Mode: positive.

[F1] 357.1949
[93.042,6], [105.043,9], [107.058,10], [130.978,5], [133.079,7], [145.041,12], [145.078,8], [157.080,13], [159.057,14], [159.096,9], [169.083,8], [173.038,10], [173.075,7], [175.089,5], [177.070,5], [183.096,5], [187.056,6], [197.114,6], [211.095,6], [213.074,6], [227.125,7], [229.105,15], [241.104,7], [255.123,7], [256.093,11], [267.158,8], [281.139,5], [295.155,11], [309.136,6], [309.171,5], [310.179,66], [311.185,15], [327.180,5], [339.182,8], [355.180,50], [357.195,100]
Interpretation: Likely iron adduct ion: FeC15H36NO3Na+. This scan alone may not settle the call. Eluted at 4.3 min.

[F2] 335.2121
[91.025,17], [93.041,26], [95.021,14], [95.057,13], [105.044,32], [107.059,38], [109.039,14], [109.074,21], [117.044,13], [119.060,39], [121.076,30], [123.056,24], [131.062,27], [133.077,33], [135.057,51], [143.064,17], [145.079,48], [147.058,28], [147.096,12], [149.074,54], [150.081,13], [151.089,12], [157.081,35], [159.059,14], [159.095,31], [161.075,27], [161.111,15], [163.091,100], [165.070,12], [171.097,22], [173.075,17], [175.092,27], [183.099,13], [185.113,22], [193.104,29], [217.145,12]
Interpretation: Fragments with one fitting formula: 121.076 C7H9N2+, 119.060 C7H7N2+, 109.039 C5H5N2O+. Eluted at 4.3 min.

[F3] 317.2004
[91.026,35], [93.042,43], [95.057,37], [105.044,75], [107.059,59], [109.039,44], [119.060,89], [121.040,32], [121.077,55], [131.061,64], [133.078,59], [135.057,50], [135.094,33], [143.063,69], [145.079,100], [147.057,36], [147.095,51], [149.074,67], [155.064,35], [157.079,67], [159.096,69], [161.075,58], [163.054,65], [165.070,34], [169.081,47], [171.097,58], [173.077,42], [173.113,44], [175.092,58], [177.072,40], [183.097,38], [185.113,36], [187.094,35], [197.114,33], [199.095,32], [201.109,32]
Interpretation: Fragments with one fitting formula: 165.070 C13H9+, 121.077 C7H9N2+, 119.060 C7H7N2+. Eluted at 4.3 min.

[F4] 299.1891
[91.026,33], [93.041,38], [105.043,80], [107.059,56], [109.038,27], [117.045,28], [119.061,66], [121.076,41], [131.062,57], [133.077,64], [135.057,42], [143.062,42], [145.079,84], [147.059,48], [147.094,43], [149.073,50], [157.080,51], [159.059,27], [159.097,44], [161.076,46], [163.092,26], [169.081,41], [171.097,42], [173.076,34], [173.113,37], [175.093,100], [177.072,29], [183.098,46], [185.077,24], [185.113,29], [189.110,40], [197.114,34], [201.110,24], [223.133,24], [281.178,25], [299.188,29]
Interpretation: Mass differences fit H2O to 281.178. Fragments with one fitting formula: 121.076 C7H9N2+. Eluted at 4.3 min.

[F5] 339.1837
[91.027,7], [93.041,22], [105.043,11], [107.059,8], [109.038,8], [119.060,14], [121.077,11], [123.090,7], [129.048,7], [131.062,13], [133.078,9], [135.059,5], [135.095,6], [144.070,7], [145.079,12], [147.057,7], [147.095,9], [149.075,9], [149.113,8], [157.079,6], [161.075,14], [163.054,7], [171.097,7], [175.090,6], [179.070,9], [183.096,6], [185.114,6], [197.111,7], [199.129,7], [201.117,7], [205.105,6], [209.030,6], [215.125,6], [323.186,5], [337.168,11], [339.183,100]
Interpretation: Fragments with one fitting formula: 119.060 C7H7N2+. Eluted at 4.4 min.

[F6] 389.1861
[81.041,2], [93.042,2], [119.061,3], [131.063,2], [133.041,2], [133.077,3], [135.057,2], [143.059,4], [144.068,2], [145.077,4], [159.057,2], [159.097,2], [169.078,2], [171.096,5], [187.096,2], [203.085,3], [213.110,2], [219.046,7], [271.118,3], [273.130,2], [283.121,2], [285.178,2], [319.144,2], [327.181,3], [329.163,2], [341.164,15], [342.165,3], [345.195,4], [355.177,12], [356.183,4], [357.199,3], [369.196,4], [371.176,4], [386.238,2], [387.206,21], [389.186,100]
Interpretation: Mass differences fit CO2 to 345.195, C2H4O2 to 329.163. Eluted at 4.4 min.

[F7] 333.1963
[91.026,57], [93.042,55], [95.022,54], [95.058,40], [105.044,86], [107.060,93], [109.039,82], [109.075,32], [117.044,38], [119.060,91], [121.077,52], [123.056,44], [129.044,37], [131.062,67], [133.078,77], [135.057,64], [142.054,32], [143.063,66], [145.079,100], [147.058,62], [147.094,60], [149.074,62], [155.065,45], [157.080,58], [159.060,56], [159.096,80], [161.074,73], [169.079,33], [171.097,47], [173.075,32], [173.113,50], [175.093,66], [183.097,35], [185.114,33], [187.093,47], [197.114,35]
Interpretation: Fragments with one fitting formula: 129.044 C8H5N2+, 119.060 C7H7N2+, 117.044 C7H5N2+. Eluted at 4.4 min.

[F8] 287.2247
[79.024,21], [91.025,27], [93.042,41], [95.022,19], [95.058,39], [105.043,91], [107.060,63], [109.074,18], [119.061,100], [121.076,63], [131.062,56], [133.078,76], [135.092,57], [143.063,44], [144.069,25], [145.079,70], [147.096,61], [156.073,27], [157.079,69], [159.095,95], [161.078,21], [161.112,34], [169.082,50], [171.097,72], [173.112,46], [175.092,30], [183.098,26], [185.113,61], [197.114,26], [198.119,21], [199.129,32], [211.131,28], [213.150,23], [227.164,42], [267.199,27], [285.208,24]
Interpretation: Fragments with one fitting formula: 121.076 C7H9N2+. Eluted at 4.4 min.

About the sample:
Source: Sarcophyton trocheliophorum
Mass spectrometer: maXis
Preparation in this study: Dried coral extracted with dichloromethane-methanol (1:1); reverse phase C18 LC, ESI positive, maXis QTOF; technical replicates and duplicate injections; internal standard added.
Material: soft coral crude extract
Extract: dichloromethane-methanol (1:1)
Latitude and longitude as deposited: 7.70 N, 134.56 E
Method: C18 reverse phase, ESI positive, maXis
Data set: Sarcophyton coral samples from Palau
Accession: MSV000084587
